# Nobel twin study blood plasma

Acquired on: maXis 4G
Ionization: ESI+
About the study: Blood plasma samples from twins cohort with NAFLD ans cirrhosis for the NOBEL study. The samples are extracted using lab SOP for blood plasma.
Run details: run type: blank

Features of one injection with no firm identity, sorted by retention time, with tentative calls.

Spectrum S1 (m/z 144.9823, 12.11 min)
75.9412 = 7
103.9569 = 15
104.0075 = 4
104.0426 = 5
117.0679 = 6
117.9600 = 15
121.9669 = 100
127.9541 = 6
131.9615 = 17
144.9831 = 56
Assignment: Likely iron adduct ion: FeC3H7NO2+. (p = 0.95)

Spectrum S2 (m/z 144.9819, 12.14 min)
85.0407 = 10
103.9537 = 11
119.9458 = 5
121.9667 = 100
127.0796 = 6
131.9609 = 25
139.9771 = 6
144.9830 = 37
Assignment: Reads as inorganic or metal-containing ion. (p = 0.80)

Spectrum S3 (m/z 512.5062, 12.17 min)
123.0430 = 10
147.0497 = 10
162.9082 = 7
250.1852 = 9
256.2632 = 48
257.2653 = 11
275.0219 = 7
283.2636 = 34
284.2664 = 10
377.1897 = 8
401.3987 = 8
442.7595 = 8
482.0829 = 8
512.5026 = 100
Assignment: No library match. Formula candidates: C32H66NO3+, score 0.11.

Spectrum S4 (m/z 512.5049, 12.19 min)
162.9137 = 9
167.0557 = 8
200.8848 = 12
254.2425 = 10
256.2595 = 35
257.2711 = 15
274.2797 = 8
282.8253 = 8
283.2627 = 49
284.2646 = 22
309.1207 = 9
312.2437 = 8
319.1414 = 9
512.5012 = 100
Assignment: Best ion formula, uncertain: C32H66NO3+.

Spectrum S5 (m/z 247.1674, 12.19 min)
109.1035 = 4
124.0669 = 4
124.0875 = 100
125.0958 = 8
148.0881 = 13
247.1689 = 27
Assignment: Best ion formula, uncertain: C12H19N6+. This scan alone may not settle the call. (p = 0.90).
Assigned peaks: m/z 124.0875 C6H10N3+; m/z 247.1689 C12H19N6+ (precursor)

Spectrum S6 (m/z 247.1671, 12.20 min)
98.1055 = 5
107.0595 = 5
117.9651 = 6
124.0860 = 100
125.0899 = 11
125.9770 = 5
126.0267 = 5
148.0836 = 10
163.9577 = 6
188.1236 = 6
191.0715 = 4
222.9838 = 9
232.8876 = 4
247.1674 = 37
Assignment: Best ion formula, uncertain: C12H19N6+. This scan alone may not settle the call. (p = 0.90).
Assigned peaks: m/z 107.0595 C6H7N2+; m/z 124.0860 C6H10N3+; m/z 247.1674 C12H19N6+ (precursor)

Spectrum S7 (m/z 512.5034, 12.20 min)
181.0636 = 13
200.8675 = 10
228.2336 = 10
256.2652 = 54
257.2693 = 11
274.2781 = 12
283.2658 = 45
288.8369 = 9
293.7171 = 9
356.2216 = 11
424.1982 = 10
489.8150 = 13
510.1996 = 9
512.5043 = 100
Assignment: Best ion formula, uncertain: C32H66NO3+.

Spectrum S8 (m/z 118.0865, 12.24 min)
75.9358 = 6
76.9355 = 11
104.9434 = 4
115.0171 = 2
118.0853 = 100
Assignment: Best ion formula, uncertain: C5H12NO2+.

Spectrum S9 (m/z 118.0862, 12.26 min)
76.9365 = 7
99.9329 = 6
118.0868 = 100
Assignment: Best ion formula, uncertain: C5H12NO2+. This scan alone may not settle the call.

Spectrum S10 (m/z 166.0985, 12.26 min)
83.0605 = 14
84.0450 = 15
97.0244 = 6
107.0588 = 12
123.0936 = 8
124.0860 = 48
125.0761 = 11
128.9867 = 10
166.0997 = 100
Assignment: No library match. Formula: undetermined. Mass differences fit HNCO to 123.0936. Fragments with one fitting formula: 124.0860 C6H10N3+, 84.0450 C4H6NO+, 83.0605 C4H7N2+.

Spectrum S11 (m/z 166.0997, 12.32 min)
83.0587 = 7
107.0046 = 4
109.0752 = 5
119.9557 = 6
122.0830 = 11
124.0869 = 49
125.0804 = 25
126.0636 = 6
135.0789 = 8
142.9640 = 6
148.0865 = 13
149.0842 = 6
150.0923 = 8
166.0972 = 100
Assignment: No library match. Formula: undetermined.

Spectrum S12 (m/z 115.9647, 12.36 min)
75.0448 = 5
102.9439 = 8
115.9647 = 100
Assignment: Reads as inorganic or metal-containing ion. This scan alone may not settle the call. (p = 0.76)

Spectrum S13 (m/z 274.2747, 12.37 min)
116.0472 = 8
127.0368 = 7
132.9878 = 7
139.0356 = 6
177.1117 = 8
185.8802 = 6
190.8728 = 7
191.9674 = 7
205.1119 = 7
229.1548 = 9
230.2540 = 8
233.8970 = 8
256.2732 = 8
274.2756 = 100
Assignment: Best ion formula, uncertain: C16H36NO2+. This scan alone may not settle the call.

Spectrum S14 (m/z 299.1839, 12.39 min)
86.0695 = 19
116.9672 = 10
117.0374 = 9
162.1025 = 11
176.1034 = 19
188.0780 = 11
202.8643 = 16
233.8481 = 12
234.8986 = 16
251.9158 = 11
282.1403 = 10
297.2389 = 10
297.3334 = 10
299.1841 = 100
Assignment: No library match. Formula: undetermined. Fragments with one fitting formula: 162.1025 C9H12N3+.

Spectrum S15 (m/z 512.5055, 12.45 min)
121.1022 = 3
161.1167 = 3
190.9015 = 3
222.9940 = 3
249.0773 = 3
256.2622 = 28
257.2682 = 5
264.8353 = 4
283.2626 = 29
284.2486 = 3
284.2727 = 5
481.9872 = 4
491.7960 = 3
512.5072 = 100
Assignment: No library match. Formula candidates: C32H66NO3+, score 0.46.
